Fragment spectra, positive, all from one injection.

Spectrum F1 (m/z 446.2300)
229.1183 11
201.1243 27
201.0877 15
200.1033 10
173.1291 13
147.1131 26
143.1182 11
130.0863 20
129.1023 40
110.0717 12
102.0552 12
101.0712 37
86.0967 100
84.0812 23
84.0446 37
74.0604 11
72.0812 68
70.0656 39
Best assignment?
Fragments with one fitting formula: 101.0712 C4H9N2O+, 86.0967 C5H12N+, 84.0446 C4H6NO+, 72.0812 C4H10N+, 70.0656 C4H8N+. Commonly read as 86.0967 (leucine or isoleucine immonium), 84.0446 (glutamate or glutamine fragment), 70.0656 (proline immonium), though other structures fit. Candidate ion formulas, none certain: C23H32N3O6+ (score 0.13, explains 100%). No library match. Observed at 0.7 min.

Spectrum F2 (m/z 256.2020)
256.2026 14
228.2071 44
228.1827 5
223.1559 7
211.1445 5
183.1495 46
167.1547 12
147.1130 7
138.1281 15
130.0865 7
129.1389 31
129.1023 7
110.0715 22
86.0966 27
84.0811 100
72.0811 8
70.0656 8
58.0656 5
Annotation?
Losses from the precursor: CO to 228.2071. Ion formula probably C13H26N3O2+. Observed at 0.7 min.

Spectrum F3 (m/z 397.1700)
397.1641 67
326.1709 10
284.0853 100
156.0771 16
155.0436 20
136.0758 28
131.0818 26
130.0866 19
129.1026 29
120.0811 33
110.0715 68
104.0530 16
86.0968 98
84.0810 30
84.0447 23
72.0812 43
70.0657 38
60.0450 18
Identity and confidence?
Fragments with one fitting formula: 120.0811 C8H10N+, 110.0715 C5H8N3+, 86.0968 C5H12N+, 72.0812 C4H10N+, 70.0657 C4H8N+. Commonly read as 120.0811 (phenylalanine immonium), 110.0715 (histidine immonium), 86.0968 (leucine or isoleucine immonium), though other structures fit. Candidate ion formulas, none certain: C21H25N4O2S+ (score 0.25, explains 96%). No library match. Observed at 0.7 min.

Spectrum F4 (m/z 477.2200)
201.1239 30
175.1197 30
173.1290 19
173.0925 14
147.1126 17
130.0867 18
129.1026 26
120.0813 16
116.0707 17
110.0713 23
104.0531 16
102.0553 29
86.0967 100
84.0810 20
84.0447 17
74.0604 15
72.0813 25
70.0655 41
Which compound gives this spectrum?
Ion formula probably C23H30N6NaO4+. This ion alone may not settle the call. Observed at 0.6 min.

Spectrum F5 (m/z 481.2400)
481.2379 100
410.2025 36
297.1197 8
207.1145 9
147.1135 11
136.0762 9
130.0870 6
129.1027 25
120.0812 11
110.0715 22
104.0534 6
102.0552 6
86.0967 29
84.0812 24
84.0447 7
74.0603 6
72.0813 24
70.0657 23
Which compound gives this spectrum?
Fragments with one fitting formula: 129.1027 C6H13N2O+, 86.0967 C5H12N+, 84.0812 C5H10N+, 72.0813 C4H10N+, 70.0657 C4H8N+. Commonly read as 86.0967 (leucine or isoleucine immonium), 84.0812 (lysine or pipecolate immonium), 70.0657 (proline immonium), though other structures fit. No formula scored well. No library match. Observed at 0.7 min.

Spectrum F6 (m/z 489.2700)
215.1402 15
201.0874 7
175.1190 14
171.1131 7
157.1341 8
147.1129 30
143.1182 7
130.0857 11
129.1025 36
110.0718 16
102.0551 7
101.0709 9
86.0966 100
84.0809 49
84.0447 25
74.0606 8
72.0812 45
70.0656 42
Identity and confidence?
Fragments with one fitting formula: 147.1129 C6H15N2O2+, 86.0966 C5H12N+, 84.0809 C5H10N+, 72.0812 C4H10N+, 70.0656 C4H8N+. Commonly read as 86.0966 (leucine or isoleucine immonium), 84.0809 (lysine or pipecolate immonium), 70.0656 (proline immonium), though other structures fit. No formula scored well. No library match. Observed at 0.7 min.

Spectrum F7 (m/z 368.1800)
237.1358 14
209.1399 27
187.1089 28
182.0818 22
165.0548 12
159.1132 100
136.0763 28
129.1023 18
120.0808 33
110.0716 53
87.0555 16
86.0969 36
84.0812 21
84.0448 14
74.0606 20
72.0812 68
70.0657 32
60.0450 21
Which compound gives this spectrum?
Tentatively Ser-Val-Tyr, CC(C)C(NC(=O)C(N)CO)C(=O)NC(Cc1ccc(O)cc1)C(=O)O or a related isomer (C17H25N3O6, [M+H]+). Observed at 0.8 min.
Chance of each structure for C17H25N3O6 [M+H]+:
  0.28 Ser-Val-Tyr, CC(C)C(NC(=O)C(N)CO)C(=O)NC(Cc1ccc(O)cc1)C(=O)O
  0.05 Val-Ser-Tyr, CC(C)C(N)C(=O)NC(CO)C(=O)NC(Cc1ccc(O)cc1)C(=O)O
  0.67 something else

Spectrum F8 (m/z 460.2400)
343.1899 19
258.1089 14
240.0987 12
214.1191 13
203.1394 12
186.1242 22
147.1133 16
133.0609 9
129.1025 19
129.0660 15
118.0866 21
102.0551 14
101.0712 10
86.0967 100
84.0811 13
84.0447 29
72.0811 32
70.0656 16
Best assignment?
C19H34N5O8+; most likely C19H33N5O8 as [M+H]+. No structure assigned. Observed at 0.8 min.

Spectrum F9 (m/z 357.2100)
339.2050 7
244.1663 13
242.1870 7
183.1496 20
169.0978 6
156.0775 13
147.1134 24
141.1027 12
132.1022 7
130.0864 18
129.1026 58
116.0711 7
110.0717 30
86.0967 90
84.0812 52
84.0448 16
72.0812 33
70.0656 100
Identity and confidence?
Fragments with one fitting formula: 129.1026 C6H13N2O+, 86.0967 C5H12N+, 84.0812 C5H10N+, 72.0812 C4H10N+, 70.0656 C4H8N+. Commonly read as 86.0967 (leucine or isoleucine immonium), 84.0812 (lysine or pipecolate immonium), 70.0656 (proline immonium), though other structures fit. No formula scored well. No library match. Observed at 0.8 min.

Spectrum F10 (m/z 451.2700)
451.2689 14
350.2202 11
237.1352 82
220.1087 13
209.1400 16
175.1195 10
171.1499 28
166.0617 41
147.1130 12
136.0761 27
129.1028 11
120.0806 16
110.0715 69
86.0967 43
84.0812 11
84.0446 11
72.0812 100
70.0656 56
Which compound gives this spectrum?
Fragments with one fitting formula: 171.1499 C9H19N2O+, 110.0715 C5H8N3+, 86.0967 C5H12N+, 72.0812 C4H10N+, 70.0656 C4H8N+. Commonly read as 110.0715 (histidine immonium), 86.0967 (leucine or isoleucine immonium), 70.0656 (proline immonium), though other structures fit. Candidate ion formulas, none certain: C26H35N4O3+ (score 0.28, explains 97%). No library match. Observed at 0.7 min.

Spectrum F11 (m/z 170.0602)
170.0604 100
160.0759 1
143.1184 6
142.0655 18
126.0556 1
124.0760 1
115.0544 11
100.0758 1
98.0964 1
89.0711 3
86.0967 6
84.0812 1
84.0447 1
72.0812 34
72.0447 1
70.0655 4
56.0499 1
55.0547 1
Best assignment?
Losses from the precursor: CO to 142.0655. The ion is C11H8NO+. Observed at 0.7 min.

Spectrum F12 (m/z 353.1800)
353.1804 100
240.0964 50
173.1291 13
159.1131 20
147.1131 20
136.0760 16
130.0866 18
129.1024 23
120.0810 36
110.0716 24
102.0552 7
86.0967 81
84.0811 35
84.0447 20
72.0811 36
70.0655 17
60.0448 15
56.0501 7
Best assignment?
C14H26N4NaO5+; most likely C14H26N4O5 as [M+Na]+. No structure assigned. This ion alone may not settle the call. Observed at 0.7 min.

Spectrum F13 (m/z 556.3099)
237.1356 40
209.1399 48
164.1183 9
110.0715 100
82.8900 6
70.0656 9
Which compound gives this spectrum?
Fragments with one fitting formula: 164.1183 C9H14N3+, 110.0715 C5H8N3+, 70.0656 C4H8N+. Commonly read as 110.0715 (histidine immonium), though other structures fit. No formula scored well. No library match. Observed at 0.8 min.

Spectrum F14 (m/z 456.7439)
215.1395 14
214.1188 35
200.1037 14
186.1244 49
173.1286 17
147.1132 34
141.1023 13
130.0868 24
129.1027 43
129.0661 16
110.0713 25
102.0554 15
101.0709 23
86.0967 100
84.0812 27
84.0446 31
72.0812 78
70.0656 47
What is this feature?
Fragments with one fitting formula: 147.1132 C6H15N2O2+, 129.1027 C6H13N2O+, 86.0967 C5H12N+, 72.0812 C4H10N+, 70.0656 C4H8N+. Commonly read as 86.0967 (leucine or isoleucine immonium), 70.0656 (proline immonium), though other structures fit. No formula scored well. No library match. Observed at 0.7 min.

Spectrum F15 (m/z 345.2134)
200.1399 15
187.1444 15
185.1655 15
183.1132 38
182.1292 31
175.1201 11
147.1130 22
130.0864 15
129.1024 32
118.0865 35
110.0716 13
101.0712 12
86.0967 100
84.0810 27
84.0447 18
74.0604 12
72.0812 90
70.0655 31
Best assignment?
Tentatively Gln-Val-Val, CC(C)C(NC(=O)C(NC(=O)C(N)CCC(N)=O)C(C)C)C(=O)O or a related isomer (C15H28N4O5, [M+H]+). Observed at 0.6 min.
Chance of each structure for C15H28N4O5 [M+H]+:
  0.39 Gln-Val-Val, CC(C)C(NC(=O)C(NC(=O)C(N)CCC(N)=O)C(C)C)C(=O)O
  0.61 something else

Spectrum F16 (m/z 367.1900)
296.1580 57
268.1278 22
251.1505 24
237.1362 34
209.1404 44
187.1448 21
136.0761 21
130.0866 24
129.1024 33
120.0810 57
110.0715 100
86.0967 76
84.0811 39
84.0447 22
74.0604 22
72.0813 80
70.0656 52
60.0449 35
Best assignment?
Fragments with one fitting formula: 120.0810 C8H10N+, 110.0715 C5H8N3+, 86.0967 C5H12N+, 72.0813 C4H10N+, 70.0656 C4H8N+. Commonly read as 120.0810 (phenylalanine immonium), 110.0715 (histidine immonium), 86.0967 (leucine or isoleucine immonium), though other structures fit. No formula scored well. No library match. Observed at 0.7 min.

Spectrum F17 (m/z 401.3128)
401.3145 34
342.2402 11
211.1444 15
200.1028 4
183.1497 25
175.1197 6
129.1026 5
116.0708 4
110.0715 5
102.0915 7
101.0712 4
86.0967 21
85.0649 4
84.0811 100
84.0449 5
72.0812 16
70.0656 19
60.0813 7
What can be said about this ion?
Losses from the precursor: C3H9N to 342.2402. Ion formula probably C20H41N4O4+. Observed at 0.6 min.

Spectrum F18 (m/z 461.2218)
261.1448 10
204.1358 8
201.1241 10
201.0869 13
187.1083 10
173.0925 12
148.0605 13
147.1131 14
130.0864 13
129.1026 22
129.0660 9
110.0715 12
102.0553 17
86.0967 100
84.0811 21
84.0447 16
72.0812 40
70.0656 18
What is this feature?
C19H33N4O9+; most likely C19H32N4O9 as [M+H]+. No structure assigned. A better scan would help confirm this. Observed at 0.6 min.

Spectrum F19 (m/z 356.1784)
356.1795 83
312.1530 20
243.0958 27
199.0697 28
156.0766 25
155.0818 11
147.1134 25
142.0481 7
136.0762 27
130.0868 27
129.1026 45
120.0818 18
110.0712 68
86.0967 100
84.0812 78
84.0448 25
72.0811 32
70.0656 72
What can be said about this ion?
C14H27N3NaO6+; most likely C14H27N3O6 as [M+Na]+. No structure assigned. Observed at 0.8 min.

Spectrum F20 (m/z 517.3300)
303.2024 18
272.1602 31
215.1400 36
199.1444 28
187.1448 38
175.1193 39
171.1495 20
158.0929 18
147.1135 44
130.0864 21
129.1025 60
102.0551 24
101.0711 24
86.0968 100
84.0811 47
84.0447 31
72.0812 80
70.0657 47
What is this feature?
Fragments with one fitting formula: 86.0968 C5H12N+, 84.0811 C5H10N+, 84.0447 C4H6NO+, 72.0812 C4H10N+, 70.0657 C4H8N+. Commonly read as 86.0968 (leucine or isoleucine immonium), 84.0811 (lysine or pipecolate immonium), 84.0447 (glutamate or glutamine fragment), though other structures fit. No formula scored well. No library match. Observed at 0.6 min.

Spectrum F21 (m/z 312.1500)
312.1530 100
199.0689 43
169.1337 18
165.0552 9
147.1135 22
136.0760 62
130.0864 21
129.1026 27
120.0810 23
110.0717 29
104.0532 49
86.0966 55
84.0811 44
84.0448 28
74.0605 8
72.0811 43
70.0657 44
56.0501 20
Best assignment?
Fragments with one fitting formula: 86.0966 C5H12N+, 84.0811 C5H10N+, 84.0448 C4H6NO+, 72.0811 C4H10N+, 70.0657 C4H8N+. Commonly read as 86.0966 (leucine or isoleucine immonium), 84.0811 (lysine or pipecolate immonium), 84.0448 (glutamate or glutamine fragment), though other structures fit. No formula scored well. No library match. Observed at 0.8 min.

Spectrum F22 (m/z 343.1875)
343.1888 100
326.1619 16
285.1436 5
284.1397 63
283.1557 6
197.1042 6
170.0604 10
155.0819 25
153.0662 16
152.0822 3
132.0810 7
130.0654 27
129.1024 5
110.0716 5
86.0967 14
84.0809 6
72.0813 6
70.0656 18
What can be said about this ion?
Losses from the precursor: NH3 to 326.1619. Tentatively NC(N)=NCCCC1NC(=O)C(Cc2c[nH]c3ccccc23)NC1=O or a related isomer (C17H22N6O2, [M+H]+). Observed at 0.7 min.
Chance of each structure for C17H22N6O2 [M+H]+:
  0.53 NC(N)=NCCCC1NC(=O)C(Cc2c[nH]c3ccccc23)NC1=O
  0.47 something else

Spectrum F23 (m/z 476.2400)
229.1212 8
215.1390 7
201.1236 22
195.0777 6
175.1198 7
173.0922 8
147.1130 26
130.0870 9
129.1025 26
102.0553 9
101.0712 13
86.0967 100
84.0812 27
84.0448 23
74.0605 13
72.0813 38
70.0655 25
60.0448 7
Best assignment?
Fragments with one fitting formula: 147.1130 C6H15N2O2+, 86.0967 C5H12N+, 84.0812 C5H10N+, 72.0813 C4H10N+, 70.0655 C4H8N+. Commonly read as 86.0967 (leucine or isoleucine immonium), 84.0812 (lysine or pipecolate immonium), 70.0655 (proline immonium), though other structures fit. Candidate ion formulas, none certain: C24H34N3O7+ (score 0.19, explains 100%). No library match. Observed at 0.8 min.

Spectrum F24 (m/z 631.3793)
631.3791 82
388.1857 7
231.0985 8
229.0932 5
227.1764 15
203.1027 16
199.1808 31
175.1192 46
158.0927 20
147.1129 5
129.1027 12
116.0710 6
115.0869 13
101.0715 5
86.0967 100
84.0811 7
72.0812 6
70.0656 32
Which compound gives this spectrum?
C27H51N8O9+; most likely C27H50N8O9 as [M+H]+. No structure assigned. Observed at 0.7 min.

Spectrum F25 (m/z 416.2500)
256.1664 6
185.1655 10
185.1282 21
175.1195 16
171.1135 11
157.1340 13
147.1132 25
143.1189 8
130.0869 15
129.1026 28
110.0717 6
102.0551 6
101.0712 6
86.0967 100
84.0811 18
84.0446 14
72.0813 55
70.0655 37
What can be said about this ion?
Ion formula probably C18H34N5O6+. Observed at 0.8 min.

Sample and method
Source: Mus musculus
MS platform: Q Exactive
Sample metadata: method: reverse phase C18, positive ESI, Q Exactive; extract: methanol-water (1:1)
Data set: ABX 3D Mouse Plates 1-16
